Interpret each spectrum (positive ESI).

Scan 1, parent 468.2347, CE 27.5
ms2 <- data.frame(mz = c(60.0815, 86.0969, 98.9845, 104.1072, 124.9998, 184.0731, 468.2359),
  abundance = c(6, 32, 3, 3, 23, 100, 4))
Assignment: A weak lead: LPC 12:2;O2, C20H38NO9P, [M+H]+.
Peak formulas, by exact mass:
- 60.0815 C3H10N+
- 86.0969 C5H12N+
- 124.9998 C2H6O4P+
- 184.0731 C5H15NO4P+
- 468.2359 C20H39NO9P+ (precursor)

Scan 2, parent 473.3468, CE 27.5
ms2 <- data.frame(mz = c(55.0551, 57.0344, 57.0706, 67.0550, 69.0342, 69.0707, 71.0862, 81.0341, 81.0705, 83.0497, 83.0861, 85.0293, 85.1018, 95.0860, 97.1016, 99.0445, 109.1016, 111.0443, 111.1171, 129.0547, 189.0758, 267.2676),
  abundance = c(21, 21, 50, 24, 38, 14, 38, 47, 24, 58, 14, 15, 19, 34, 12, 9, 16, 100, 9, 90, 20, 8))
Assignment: Tentative composition C26H49O7+.
Peak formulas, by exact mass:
- 55.0551 C4H7+
- 57.0344 C3H5O+
- 57.0706 C4H9+
- 67.0550 C5H7+
- 69.0342 C4H5O+
- 69.0707 C5H9+
- 71.0862 C5H11+
- 81.0341 C5H5O+
- 81.0705 C6H9+
- 83.0497 C5H7O+
- 83.0861 C6H11+
- 85.0293 C4H5O2+
- 85.1018 C6H13+
- 95.0860 C7H11+
- 97.1016 C7H13+
- 99.0445 C5H7O2+
- 109.1016 C8H13+
- 111.0443 C6H7O2+
- 111.1171 C8H15+
- 129.0547 C6H9O3+
- 189.0758 C8H13O5+
- 267.2676 C18H35O+
Possible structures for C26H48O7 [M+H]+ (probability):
- 0.10 CCCCCCCCC=CCCCCCCCC(=O)OC(CO)C1OCC(O)C1OCCO
- 0.07 CCCCCCCCCCCCCCCCCC(=O)OC1C(O)COC1C(CO)OCC=O
- 0.03 CCCCCCCCC=CCCCCCCCC(=O)OC1C(O)COC1C(CO)OOCC
- 0.80 other

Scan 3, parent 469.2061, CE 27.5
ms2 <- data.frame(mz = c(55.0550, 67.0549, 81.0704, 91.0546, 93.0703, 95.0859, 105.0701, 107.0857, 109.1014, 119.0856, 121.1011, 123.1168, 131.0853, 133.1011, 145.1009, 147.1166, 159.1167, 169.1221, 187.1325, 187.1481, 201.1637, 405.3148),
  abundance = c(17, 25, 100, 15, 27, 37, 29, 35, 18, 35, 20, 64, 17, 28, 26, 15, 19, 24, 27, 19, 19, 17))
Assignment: Tentative composition C23H33O10+.
Peak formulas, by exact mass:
- 55.0550 C4H7+
- 67.0549 C5H7+
- 81.0704 C6H9+
- 91.0546 C7H7+
- 93.0703 C7H9+
- 95.0859 C7H11+
- 105.0701 C8H9+
- 107.0857 C8H11+
- 109.1014 C8H13+
- 119.0856 C9H11+
- 121.1011 C9H13+
- 123.1168 C9H15+
- 131.0853 C10H11+
- 133.1011 C10H13+
- 145.1009 C11H13+
- 147.1166 C11H15+
- 159.1167 C12H15+
- 169.1221 C10H17O2+
- 187.1325 C10H19O3+
- 187.1481 C14H19+
- 201.1637 C15H21+

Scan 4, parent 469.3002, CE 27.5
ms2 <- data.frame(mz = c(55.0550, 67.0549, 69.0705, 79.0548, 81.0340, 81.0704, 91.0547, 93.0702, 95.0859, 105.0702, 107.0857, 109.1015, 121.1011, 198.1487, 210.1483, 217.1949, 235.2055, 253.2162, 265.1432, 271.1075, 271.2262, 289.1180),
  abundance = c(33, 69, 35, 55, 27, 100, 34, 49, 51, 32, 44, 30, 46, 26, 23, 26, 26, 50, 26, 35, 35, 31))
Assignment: Small ions: 121.1011 C9H13+, 109.1015 C8H13+, 107.0857 C8H11+, 105.0702 C8H9+, 95.0859 C7H11+, 93.0702 C7H9+, 91.0547 C7H7+, 81.0704 C6H9+, 81.0340 C5H5O+, 79.0548 C6H7+. No formula scored well. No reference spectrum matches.

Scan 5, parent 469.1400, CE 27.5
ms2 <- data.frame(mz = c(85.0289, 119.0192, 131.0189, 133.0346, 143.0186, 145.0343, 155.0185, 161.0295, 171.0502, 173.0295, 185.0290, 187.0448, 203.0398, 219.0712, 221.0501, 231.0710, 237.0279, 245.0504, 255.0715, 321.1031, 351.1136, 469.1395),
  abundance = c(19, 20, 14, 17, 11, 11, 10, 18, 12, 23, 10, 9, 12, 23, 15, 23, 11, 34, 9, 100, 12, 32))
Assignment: Mass differences fit C12H20O10 to 145.0343. Small ions: 85.0289 C4H5O2+. No formula scored well. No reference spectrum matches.

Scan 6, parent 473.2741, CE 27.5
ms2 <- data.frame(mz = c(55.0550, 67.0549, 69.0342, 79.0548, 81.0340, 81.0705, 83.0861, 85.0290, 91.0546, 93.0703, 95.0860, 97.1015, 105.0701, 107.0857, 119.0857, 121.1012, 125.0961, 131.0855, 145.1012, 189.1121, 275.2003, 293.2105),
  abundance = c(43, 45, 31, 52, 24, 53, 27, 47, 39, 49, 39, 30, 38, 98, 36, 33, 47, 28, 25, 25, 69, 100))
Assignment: Tentative composition C24H41O9+.
Peak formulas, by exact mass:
- 55.0550 C4H7+
- 67.0549 C5H7+
- 69.0342 C4H5O+
- 79.0548 C6H7+
- 81.0340 C5H5O+
- 81.0705 C6H9+
- 83.0861 C6H11+
- 85.0290 C4H5O2+
- 91.0546 C7H7+
- 93.0703 C7H9+
- 95.0860 C7H11+
- 97.1015 C7H13+
- 105.0701 C8H9+
- 107.0857 C8H11+
- 119.0857 C9H11+
- 121.1012 C9H13+
- 125.0961 C8H13O+
- 131.0855 C10H11+
- 145.1012 C11H13+
- 189.1121 C9H17O4+
- 275.2003 C18H27O2+ (C6H14O7 lost)
- 293.2105 C18H29O3+ (C6H12O6 lost)

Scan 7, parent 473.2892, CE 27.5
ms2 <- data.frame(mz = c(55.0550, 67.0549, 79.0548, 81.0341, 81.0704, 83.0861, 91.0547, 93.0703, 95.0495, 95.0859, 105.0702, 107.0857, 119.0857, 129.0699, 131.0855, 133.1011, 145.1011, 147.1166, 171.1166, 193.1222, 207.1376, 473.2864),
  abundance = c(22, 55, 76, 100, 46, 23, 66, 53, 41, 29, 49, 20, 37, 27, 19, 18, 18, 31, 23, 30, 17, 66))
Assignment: Small ions: 171.1166 C13H15+, 147.1166 C11H15+, 145.1011 C11H13+, 133.1011 C10H13+, 131.0855 C10H11+, 129.0699 C10H9+, 119.0857 C9H11+, 107.0857 C8H11+, 105.0702 C8H9+, 95.0859 C7H11+, 95.0495 C6H7O+, 93.0703 C7H9+, 91.0547 C7H7+, 83.0861 C6H11+, 81.0704 C6H9+, 81.0341 C5H5O+. No formula scored well. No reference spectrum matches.

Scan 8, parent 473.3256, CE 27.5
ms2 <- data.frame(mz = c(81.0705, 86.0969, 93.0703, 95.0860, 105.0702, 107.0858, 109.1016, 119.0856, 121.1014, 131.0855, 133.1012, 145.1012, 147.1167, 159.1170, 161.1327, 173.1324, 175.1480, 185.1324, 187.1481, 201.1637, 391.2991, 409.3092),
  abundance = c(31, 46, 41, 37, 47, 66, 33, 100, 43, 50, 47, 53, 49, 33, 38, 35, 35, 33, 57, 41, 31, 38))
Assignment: Mass differences fit CH2O2 + H2O to 409.3092. Small ions: 173.1324 C13H17+, 161.1327 C12H17+, 159.1170 C12H15+, 147.1167 C11H15+, 145.1012 C11H13+, 133.1012 C10H13+, 131.0855 C10H11+, 121.1014 C9H13+, 119.0856 C9H11+, 109.1016 C8H13+, 107.0858 C8H11+, 105.0702 C8H9+, 95.0860 C7H11+, 93.0703 C7H9+, 86.0969 C5H12N+. No formula scored well. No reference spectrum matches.

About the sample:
Species named by the depositors: Catalpa ovata
Acquired on: Q Exactive
Title: Reference metabolome of Catalpa ovata, several tissues, redundant spectra removed
